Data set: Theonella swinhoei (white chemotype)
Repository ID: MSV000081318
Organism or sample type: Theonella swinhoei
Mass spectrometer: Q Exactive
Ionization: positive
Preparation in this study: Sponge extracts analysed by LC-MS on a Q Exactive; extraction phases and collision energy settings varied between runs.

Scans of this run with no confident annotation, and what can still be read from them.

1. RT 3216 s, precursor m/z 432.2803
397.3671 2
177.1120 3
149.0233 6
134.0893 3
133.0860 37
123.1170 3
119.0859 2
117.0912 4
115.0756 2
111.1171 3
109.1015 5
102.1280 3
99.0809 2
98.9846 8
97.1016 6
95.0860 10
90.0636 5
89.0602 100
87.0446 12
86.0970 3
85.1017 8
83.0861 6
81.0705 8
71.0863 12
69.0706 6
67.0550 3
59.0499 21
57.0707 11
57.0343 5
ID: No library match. Formula: undetermined. Small ions: 109.1015 C8H13+, 97.1016 C7H13+, 95.0860 C7H11+, 89.0602 C4H9O2+, 87.0446 C4H7O2+, 85.1017 C6H13+, 83.0861 C6H11+, 81.0705 C6H9+, 71.0863 C5H11+, 69.0706 C5H9+, 59.0499 C3H7O+, 57.0707 C4H9+. Commonly read as 89.0602 (polyethylene glycol unit), though other structures fit.

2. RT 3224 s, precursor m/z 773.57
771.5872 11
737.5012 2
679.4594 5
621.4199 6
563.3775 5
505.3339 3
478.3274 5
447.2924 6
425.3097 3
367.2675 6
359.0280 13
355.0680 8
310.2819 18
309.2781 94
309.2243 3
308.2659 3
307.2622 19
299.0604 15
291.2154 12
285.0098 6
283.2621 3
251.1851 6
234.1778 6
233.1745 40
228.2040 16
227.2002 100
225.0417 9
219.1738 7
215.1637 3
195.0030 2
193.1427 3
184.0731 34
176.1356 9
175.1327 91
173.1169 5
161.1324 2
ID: Reads as siloxane background ion. This scan alone may not settle the call. Estimated probability 0.82.

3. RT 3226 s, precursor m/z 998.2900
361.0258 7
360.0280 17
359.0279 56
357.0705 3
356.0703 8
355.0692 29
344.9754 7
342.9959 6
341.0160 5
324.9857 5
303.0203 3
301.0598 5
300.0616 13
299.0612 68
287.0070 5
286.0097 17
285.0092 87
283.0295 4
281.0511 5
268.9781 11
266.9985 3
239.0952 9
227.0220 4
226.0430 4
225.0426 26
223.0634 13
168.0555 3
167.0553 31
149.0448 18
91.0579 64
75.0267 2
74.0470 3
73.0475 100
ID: Reads as siloxane background ion. Estimated probability 0.95.

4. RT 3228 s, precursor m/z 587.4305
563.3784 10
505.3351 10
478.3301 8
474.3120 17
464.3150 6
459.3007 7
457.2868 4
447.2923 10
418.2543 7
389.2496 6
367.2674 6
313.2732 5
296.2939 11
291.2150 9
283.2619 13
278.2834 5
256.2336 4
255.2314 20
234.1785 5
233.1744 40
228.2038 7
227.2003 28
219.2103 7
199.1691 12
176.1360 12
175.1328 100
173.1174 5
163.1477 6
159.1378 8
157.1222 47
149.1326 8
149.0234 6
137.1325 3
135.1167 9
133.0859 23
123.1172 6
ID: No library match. Formula: undetermined. Small ions: 149.1326 C11H17+, 135.1167 C10H15+, 123.1172 C9H15+.

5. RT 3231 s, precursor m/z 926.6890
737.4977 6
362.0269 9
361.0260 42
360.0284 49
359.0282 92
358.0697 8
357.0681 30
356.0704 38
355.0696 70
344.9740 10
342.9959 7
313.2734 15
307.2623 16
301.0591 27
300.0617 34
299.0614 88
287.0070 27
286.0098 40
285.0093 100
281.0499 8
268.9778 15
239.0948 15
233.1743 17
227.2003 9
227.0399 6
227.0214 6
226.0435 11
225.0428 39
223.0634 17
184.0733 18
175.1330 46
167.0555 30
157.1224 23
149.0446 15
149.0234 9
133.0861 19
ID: Reads as siloxane background ion. Estimated probability 0.95.

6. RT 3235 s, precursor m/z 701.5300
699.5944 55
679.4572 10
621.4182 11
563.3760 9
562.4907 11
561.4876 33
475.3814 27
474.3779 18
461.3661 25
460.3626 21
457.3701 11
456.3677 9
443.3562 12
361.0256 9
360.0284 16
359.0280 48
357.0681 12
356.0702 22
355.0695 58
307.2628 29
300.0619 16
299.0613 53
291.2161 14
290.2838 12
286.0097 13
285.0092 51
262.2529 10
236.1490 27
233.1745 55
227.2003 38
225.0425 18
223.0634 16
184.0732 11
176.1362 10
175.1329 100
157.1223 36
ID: Reads as siloxane background ion. Estimated probability 0.95.

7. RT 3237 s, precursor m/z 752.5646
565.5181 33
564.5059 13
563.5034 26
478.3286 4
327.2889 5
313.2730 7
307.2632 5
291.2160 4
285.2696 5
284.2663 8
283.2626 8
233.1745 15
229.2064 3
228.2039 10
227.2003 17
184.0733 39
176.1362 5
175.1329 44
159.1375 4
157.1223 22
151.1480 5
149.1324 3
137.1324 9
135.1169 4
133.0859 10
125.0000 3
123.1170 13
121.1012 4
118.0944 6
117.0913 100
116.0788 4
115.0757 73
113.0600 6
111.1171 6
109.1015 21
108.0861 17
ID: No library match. Formula: undetermined. Small ions: 123.1170 C9H15+, 117.0913 C6H13O2+, 115.0757 C6H11O2+, 113.0600 C6H9O2+, 111.1171 C8H15+, 109.1015 C8H13+.

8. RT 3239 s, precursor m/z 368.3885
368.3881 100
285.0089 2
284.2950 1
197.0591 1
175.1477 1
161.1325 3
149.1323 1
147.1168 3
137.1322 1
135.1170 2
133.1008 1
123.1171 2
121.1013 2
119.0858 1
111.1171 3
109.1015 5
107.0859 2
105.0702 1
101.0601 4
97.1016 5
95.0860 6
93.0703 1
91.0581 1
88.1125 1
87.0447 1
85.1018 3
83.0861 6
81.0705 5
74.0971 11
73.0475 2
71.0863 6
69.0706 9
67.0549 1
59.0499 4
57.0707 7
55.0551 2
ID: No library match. Formula: undetermined. Small ions: 147.1168 C11H15+, 135.1170 C10H15+, 123.1171 C9H15+, 121.1013 C9H13+, 119.0858 C9H11+, 111.1171 C8H15+, 109.1015 C8H13+, 107.0859 C8H11+, 105.0702 C8H9+, 101.0601 C5H9O2+, 97.1016 C7H13+, 95.0860 C7H11+, 93.0703 C7H9+, 88.1125 C5H14N+, 87.0447 C4H7O2+, 85.1018 C6H13+, 83.0861 C6H11+, 81.0705 C6H9+, 74.0971 C4H12N+, 71.0863 C5H11+, 69.0706 C5H9+, 67.0549 C5H7+, 59.0499 C3H7O+, 57.0707 C4H9+, 55.0551 C4H7+.

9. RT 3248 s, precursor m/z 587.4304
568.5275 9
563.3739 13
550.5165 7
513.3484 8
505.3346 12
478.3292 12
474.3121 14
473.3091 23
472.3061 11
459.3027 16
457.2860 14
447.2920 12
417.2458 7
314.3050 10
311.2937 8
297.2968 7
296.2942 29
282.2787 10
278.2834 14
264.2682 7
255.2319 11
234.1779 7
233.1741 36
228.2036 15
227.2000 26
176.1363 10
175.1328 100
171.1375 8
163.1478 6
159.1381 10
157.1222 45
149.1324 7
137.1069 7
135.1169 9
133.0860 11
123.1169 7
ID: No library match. Formula: undetermined. Small ions: 149.1324 C11H17+, 135.1169 C10H15+, 123.1169 C9H15+.

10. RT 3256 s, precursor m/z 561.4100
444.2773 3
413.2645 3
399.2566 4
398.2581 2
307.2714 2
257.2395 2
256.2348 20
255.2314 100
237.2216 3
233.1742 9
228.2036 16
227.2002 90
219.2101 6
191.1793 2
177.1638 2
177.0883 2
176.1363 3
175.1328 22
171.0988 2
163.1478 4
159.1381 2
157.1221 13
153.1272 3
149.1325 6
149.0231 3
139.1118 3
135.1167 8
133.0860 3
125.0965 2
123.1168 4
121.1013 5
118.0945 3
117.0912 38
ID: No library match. Formula: undetermined. Small ions: 149.1325 C11H17+, 121.1013 C9H13+.

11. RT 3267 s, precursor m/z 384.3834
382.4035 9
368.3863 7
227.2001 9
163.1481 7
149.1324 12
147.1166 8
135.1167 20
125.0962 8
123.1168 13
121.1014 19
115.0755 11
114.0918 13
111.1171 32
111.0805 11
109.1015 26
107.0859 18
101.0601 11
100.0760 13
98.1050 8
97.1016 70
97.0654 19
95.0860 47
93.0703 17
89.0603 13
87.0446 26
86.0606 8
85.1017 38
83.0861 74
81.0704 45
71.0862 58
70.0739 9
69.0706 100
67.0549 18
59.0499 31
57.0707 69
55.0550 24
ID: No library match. Formula: undetermined. Small ions: 135.1167 C10H15+, 123.1168 C9H15+, 121.1014 C9H13+, 114.0918 C6H12NO+, 111.1171 C8H15+, 109.1015 C8H13+, 107.0859 C8H11+, 101.0601 C5H9O2+, 100.0760 C5H10NO+, 97.1016 C7H13+, 97.0654 C6H9O+, 95.0860 C7H11+, 93.0703 C7H9+, 89.0603 C4H9O2+, 87.0446 C4H7O2+, 86.0606 C4H8NO+, 85.1017 C6H13+, 83.0861 C6H11+, 81.0704 C6H9+, 71.0862 C5H11+, 69.0706 C5H9+, 67.0549 C5H7+, 59.0499 C3H7O+, 57.0707 C4H9+, 55.0550 C4H7+.

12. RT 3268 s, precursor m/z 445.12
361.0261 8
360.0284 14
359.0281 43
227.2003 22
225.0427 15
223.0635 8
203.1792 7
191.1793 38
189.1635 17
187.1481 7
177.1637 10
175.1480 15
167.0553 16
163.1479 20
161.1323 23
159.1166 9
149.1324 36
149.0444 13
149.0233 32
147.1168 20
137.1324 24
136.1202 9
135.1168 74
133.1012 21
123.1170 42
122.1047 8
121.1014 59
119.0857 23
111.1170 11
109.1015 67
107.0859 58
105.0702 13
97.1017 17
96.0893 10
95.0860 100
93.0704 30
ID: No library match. Formula: undetermined. Small ions: 149.1324 C11H17+, 147.1168 C11H15+, 137.1324 C10H17+, 135.1168 C10H15+, 123.1170 C9H15+, 121.1014 C9H13+, 119.0857 C9H11+, 111.1170 C8H15+, 109.1015 C8H13+, 107.0859 C8H11+, 105.0702 C8H9+, 97.1017 C7H13+, 95.0860 C7H11+, 93.0704 C7H9+.

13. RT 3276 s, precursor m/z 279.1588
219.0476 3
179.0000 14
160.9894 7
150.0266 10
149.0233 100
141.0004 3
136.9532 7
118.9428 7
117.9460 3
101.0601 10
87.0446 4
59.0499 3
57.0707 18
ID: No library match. Formula: undetermined. Small ions: 101.0601 C5H9O2+, 57.0707 C4H9+.

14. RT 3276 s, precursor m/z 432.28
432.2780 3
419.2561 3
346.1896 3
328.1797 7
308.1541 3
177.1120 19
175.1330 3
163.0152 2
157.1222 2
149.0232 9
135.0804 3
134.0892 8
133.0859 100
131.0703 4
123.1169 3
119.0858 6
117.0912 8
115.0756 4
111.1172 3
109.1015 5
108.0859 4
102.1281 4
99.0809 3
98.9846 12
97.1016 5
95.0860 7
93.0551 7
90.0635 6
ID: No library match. Formula: undetermined. Small ions: 119.0858 C9H11+, 109.1015 C8H13+, 97.1016 C7H13+, 95.0860 C7H11+, 93.0551 C3H9O3+.

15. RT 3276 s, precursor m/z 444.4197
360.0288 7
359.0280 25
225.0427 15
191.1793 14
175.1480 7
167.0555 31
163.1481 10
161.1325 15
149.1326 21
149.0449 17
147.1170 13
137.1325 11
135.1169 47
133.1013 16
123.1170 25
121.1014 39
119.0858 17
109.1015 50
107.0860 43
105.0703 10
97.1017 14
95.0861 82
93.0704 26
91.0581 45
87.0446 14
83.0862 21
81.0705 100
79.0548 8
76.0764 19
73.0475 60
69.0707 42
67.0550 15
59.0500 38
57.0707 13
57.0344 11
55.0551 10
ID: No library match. Formula: undetermined. Small ions: 161.1325 C12H17+, 149.1326 C11H17+, 147.1170 C11H15+, 137.1325 C10H17+, 135.1169 C10H15+, 123.1170 C9H15+, 121.1014 C9H13+, 119.0858 C9H11+, 109.1015 C8H13+, 107.0860 C8H11+, 105.0703 C8H9+, 97.1017 C7H13+, 95.0861 C7H11+, 93.0704 C7H9+, 87.0446 C4H7O2+, 83.0862 C6H11+, 81.0705 C6H9+, 79.0548 C6H7+, 76.0764 C3H10NO+, 69.0707 C5H9+, 67.0550 C5H7+, 59.0500 C3H7O+, 57.0707 C4H9+, 57.0344 C3H5O+, 55.0551 C4H7+.

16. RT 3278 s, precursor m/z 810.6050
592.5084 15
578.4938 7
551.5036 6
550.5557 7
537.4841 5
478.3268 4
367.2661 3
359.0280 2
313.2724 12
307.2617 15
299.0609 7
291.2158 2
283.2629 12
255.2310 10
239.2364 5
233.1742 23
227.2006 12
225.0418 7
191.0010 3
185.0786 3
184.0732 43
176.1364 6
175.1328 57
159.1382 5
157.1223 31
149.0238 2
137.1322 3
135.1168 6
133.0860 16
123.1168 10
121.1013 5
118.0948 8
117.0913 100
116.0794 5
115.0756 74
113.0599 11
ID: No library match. Formula: undetermined. Small ions: 135.1168 C10H15+, 123.1168 C9H15+, 121.1013 C9H13+, 117.0913 C6H13O2+, 115.0756 C6H11O2+, 113.0599 C6H9O2+.
